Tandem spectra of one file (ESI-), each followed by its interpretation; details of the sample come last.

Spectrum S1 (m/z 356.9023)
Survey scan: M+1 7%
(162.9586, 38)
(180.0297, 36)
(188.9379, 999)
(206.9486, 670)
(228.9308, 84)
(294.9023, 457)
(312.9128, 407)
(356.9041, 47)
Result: Likely inorganic or metal-containing ion. Confidence 0.80. It comes off at 15.6 min. Energy setting: 35.

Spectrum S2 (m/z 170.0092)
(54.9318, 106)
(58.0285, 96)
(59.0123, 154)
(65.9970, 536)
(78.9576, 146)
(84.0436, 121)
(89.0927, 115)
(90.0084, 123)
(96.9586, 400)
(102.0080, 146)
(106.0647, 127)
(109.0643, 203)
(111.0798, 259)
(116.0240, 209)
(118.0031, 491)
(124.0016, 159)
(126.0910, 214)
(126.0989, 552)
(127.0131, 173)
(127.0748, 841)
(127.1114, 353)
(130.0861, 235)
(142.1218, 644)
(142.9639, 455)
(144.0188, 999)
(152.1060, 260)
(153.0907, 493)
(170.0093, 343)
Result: By mass alone: 59.0123 C2H3O2-. No confident formula. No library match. It comes off at 15.8 min. Energy setting: 35.

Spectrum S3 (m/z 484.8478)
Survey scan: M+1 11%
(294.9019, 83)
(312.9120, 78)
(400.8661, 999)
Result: Likely inorganic or metal-containing ion. Confidence 0.80. It comes off at 15.7 min. Energy setting: 35.

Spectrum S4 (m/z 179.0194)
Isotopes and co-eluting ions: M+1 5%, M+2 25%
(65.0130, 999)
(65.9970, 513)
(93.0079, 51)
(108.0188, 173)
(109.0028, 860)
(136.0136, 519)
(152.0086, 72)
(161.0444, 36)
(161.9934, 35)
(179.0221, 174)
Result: Precursor loses HNCO to 136.0136. By mass alone: 108.0188 C4H2N3O-. No confident formula. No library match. It comes off at 15.6 min. Energy setting: 35.

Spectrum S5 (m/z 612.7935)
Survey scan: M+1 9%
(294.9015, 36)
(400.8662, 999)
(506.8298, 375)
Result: Likely inorganic or metal-containing ion. Confidence 0.80. It comes off at 15.7 min. Energy setting: 35.

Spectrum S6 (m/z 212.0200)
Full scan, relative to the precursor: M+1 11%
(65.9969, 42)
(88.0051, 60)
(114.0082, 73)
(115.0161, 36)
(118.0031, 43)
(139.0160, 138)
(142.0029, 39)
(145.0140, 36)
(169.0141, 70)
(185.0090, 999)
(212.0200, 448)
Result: Precursor loses HCN to 185.0090. Tentative formulas, best first: C8H6NO6- 0.93. The first would be C8H7NO6 as [M-H]-. Under C8H6NO6-: peaks explained: 185.0090 C7H5O6-, 169.0141 C7H5O5-, 88.0051 C2H2NO3-, 65.9969 C3NO-. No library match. It comes off at 15.8 min. Energy setting: 35.

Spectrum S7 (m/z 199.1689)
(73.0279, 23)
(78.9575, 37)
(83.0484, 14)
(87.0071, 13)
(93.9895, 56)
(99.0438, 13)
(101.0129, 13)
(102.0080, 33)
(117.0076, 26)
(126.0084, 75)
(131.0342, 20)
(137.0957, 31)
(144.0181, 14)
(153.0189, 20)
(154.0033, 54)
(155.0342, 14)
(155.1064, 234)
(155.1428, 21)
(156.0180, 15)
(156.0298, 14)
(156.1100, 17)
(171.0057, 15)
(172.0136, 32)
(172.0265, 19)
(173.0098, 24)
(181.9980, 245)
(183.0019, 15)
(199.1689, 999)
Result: By mass alone: 73.0279 C3H5O2-. No confident formula. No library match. The spectrum may be mixed. It comes off at 15.7 min. Energy setting: 35.

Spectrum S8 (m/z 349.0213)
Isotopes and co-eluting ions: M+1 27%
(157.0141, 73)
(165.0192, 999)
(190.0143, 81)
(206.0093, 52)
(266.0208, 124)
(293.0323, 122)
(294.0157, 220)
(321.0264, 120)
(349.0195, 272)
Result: Precursor loses CO to 321.0264. No confident formula. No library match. It comes off at 15.7 min. Energy setting: 35.
